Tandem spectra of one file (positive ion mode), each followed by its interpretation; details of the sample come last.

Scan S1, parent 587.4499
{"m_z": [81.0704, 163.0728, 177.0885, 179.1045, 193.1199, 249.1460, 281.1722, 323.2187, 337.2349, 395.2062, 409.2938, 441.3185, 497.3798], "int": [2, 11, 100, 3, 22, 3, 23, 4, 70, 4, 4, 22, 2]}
C29H59N6O6+; most likely C29H58N6O6 as [M+H]+. No structure assigned. Estimated probability 0.73. It comes off at 7.9 min.
Annotated peaks: 441.3185 C21H41N6O4+ | 337.2349 C15H33N2O6+ | 193.1199 C8H13N6+ | 177.0885 C7H9N6+ | 163.0728 C6H7N6+

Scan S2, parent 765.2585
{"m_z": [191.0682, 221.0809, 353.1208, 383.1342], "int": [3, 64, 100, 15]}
Best ion formula, uncertain: C34H46NaO18+. A better scan would help confirm this. Estimated probability 0.61. It comes off at 4.9 min.
Annotated peaks: 383.1342 C18H23O9+ | 353.1208 C15H22NaO8+ | 221.0809 C12H13O4+

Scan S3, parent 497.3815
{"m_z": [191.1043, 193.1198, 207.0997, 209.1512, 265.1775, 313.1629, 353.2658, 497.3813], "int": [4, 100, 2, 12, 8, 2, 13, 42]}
Formula candidates: C27H54NaO6+, score 0.19. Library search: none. It comes off at 7.9 min.

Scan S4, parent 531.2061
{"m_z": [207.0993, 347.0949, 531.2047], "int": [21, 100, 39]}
Best ion formula, uncertain: C22H36NaO13+. Estimated probability 0.88. It comes off at 4.8 min.
Annotated peaks: 531.2047 C22H36NaO13+ precursor | 347.0949 C12H20NaO10+ | 207.0993 C10H16NaO3+

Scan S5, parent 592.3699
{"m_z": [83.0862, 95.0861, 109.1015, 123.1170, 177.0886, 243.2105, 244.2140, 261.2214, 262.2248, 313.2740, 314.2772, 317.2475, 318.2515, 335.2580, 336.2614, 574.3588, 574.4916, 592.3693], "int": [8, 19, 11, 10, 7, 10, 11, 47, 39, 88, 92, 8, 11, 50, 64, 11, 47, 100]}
Precursor loses H2O to 574.3588. By mass alone: 123.1170 C9H15+, 109.1015 C8H13+, 95.0861 C7H11+, 83.0862 C6H11+. No confident formula. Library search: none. It comes off at 8.3 min.

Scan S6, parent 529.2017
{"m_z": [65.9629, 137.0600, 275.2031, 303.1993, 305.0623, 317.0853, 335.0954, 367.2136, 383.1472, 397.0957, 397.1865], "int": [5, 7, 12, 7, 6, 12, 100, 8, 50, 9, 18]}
Best ion formula, uncertain: C26H34NaO10+. A better scan would help confirm this. Estimated probability 0.61. It comes off at 4.9 min.
Annotated peaks: 397.1865 C20H29O8+ | 383.1472 C20H24NaO6+ | 367.2136 C20H31O6+ | 335.0954 C11H20NaO10+ | 317.0853 C11H18NaO9+ | 305.0623 C13H14NaO7+ | 137.0600 C8H9O2+

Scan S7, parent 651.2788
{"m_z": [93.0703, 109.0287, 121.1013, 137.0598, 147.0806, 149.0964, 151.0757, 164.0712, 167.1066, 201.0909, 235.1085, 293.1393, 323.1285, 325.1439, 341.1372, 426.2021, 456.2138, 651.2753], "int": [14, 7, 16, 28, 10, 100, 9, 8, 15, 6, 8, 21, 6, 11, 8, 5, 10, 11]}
Best ion formula, uncertain: C36H43O11+. Another ion of the same compound would help confirm this. Estimated probability 0.74. It comes off at 5.0 min.
Annotated peaks: 651.2753 C36H43O11+ precursor | 341.1372 C20H21O5+ | 325.1439 C20H21O4+ | 323.1285 C20H19O4+ | 293.1393 C16H21O5+ | 201.0909 C13H13O2+ | 167.1066 C10H15O2+ | 151.0757 C9H11O2+ | 149.0964 C10H13O+ | 147.0806 C10H11O+ | 137.0598 C8H9O2+ | 121.1013 C9H13+ | 109.0287 C6H5O2+ | 93.0703 C7H9+

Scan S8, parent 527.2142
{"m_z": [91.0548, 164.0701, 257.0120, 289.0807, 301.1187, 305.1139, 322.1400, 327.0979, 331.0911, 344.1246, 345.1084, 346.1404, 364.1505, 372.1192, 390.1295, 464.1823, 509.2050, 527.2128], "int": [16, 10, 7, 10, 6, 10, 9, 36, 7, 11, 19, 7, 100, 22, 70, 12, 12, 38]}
C26H31N4O8+; most likely C26H30N4O8 as [M+H]+. No structure assigned. Estimated probability 0.85. It comes off at 4.5 min.
Annotated peaks: 527.2128 C26H31N4O8+ precursor | 509.2050 C26H29N4O7+ (loss of H2O) | 464.1823 C25H26N3O6+ (loss of CH5NO2) | 390.1295 C18H20N3O7+ | 372.1192 C18H18N3O6+ | 364.1505 C17H22N3O6+ | 346.1404 C17H20N3O5+ | 345.1084 C17H17N2O6+ | 344.1246 C17H18N3O5+ | 327.0979 C17H15N2O5+ | 322.1400 C15H20N3O5+ | 305.1139 C15H17N2O5+ | 301.1187 C16H17N2O4+ | 289.0807 C11H15NO8+• | 164.0701 C9H10NO2+ | 91.0548 C7H7+

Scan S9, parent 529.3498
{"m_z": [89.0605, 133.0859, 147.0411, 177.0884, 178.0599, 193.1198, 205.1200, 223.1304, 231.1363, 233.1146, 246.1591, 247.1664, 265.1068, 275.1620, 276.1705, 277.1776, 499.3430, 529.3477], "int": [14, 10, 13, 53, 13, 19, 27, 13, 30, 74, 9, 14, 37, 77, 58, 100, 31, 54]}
By mass alone: 89.0605 C4H9O2+. Formula candidates: C30H50NaO6+, score 0.14. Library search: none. It comes off at 7.5 min.

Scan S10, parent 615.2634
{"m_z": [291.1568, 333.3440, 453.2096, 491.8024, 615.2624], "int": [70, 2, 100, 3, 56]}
Best ion formula, uncertain: C27H44NaO14+. Estimated probability 0.83. It comes off at 5.3 min.
Annotated peaks: 615.2624 C27H44NaO14+ precursor | 453.2096 C21H34NaO9+ | 291.1568 C15H24NaO4+

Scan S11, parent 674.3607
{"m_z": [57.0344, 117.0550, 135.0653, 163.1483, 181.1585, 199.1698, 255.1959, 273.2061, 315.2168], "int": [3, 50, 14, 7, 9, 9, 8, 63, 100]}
By mass alone: 163.1483 C12H19+, 117.0550 C5H9O3+. Formula candidates: C29H56NO16+, score 0.49; C40H53NO6P+, score 0.08. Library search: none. It comes off at 5.3 min.

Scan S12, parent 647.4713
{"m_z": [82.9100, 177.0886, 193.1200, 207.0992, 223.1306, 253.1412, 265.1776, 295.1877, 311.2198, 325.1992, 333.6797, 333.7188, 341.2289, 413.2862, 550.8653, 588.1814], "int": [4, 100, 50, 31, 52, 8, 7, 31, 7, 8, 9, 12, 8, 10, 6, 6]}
Formula candidates: C33H68NaO10+, score 0.16. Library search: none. It comes off at 7.5 min.

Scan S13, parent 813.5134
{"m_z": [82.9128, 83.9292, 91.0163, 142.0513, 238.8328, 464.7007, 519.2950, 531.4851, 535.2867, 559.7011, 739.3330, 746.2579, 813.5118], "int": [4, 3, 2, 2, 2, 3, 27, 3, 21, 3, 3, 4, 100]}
Best ion formula, uncertain: C45H74NaO11+. Estimated probability 0.76. It comes off at 7.7 min.
Annotated peaks: 813.5118 C45H74NaO11+ precursor | 535.2867 C27H44NaO9+ | 91.0163 C4H4NaO+
Possible structures for C45H74O11 [M+Na]+ (probability): oligomycin A, CCC1C=CC=CCC(C)C(O)C(C)(O)C(=O)C(C)C(O)C(C)C(=O)C(C)C(O)C(C)C=CC(=O)OC2C(C)C(CC1)OC1(CCC(C)C(CC(C)O)O1)C2C, p=22% | none of these, p=78%

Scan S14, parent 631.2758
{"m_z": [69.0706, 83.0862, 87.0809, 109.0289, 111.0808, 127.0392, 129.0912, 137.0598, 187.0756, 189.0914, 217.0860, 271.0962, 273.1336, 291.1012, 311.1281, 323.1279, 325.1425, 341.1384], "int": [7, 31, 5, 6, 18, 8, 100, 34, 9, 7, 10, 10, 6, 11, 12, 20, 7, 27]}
Formula candidates: C33H43O12+, score 0.61. Top candidate: [M+H]+ of C33H42O12. Assuming C33H43O12+: assigned ions: 341.1384 C20H21O5+, 325.1425 C20H21O4+, 323.1279 C20H19O4+, 311.1281 C19H19O4+, 291.1012 C19H15O3+, 273.1336 C13H21O6+, 271.0962 C16H15O4+, 217.0860 C13H13O3+, 189.0914 C12H13O2+, 187.0756 C12H11O2+, 137.0598 C8H9O2+, 129.0912 C7H13O2+, 127.0392 C6H7O3+, 111.0808 C7H11O+, 109.0289 C6H5O2+, 87.0809 C5H11O+, 83.0862 C6H11+, 69.0706 C5H9+. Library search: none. It comes off at 4.6 min.

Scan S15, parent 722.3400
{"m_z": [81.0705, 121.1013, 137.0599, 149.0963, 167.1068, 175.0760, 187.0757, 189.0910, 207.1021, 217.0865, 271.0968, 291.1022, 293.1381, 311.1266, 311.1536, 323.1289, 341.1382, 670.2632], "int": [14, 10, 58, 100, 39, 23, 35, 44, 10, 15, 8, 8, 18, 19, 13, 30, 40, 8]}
By mass alone: 149.0963 C10H13O+, 121.1013 C9H13+, 81.0705 C6H9+. Formula candidates: C36H52NO14+, score 0.30. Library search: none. It comes off at 5.0 min.

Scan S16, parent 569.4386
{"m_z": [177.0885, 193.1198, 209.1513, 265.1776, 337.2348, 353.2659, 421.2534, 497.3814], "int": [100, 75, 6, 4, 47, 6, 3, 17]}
Formula candidates: C31H62NaO7+, score 0.29. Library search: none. It comes off at 8.1 min.

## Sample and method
Sample origin: Juniperus horizontalis
Instrument: Orbitrap Fusion
Study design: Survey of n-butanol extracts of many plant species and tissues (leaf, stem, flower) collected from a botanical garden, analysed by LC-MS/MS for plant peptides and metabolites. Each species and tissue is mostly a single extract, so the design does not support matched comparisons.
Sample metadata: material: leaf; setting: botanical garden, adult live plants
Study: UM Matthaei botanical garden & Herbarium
Keywords: Plant peptides
MassIVE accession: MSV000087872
